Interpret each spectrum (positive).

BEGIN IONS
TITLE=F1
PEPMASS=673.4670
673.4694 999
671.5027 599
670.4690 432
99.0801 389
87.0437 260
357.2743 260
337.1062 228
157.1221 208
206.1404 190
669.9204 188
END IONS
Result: Tentative composition C40H65O8+. RT = 529 s

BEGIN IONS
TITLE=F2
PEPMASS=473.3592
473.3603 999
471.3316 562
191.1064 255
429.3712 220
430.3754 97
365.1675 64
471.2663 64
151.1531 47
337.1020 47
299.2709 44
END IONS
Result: Tentative composition C30H49O4+. A better scan would help confirm this. RT = 529 s

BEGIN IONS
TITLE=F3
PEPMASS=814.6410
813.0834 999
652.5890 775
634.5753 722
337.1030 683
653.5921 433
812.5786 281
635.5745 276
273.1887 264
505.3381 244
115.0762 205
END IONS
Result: Tentative composition C46H88NO10+. RT = 530 s

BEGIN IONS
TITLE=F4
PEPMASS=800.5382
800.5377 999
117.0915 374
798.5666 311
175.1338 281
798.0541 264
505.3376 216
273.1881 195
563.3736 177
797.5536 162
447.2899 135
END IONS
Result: Tentative composition C43H79NO10P+. A better scan would help confirm this. RT = 530 s

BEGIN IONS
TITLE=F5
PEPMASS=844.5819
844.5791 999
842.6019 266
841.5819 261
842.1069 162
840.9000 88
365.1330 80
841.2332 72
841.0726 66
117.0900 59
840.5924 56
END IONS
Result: No confident match or formula. RT = 532 s

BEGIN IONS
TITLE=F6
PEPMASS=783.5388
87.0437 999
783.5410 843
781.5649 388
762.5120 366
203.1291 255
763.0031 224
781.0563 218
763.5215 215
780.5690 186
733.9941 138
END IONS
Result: Low-mass fragments fit 87.0437 C4H7O2+. RT = 532 s

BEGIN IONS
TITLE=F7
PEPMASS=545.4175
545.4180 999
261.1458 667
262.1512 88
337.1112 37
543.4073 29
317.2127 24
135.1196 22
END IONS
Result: Ion C32H58NaO5+, likely [M+Na]+ of C32H58O5; structure open. RT = 533 s.
Peak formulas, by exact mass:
261.1458 = C14H22NaO3+
545.4180 = C32H58NaO5+ precursor
Candidates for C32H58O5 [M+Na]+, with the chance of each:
CCCCCCCCCCCCCCCCCC(=O)OC1CCC(C)C23OC(C)C(CC(O)C12C)C3O (in silico), p=0.04
CCCCCCCCCCCCCCCCCC(=O)OC1CCC(O)C2CC(=O)OC(C)CCCCC12 (in silico), p=0.03
CCCCCCCCCCCCCCCCCOC1OC2OC3(C)CCC4C(C)CCC(C1C)C24OO3 (in silico), p=0.03
not listed, p=0.90

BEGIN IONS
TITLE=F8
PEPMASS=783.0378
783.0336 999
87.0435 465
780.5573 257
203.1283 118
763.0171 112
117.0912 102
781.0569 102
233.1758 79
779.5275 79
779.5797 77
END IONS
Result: Low-mass fragments fit 117.0912 C6H13O2+, 87.0435 C4H7O2+. RT = 533 s

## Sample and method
Sample origin: Homo sapiens
Instrument: maXis
Material: feces
Dataset: Danone fermentation study
MassIVE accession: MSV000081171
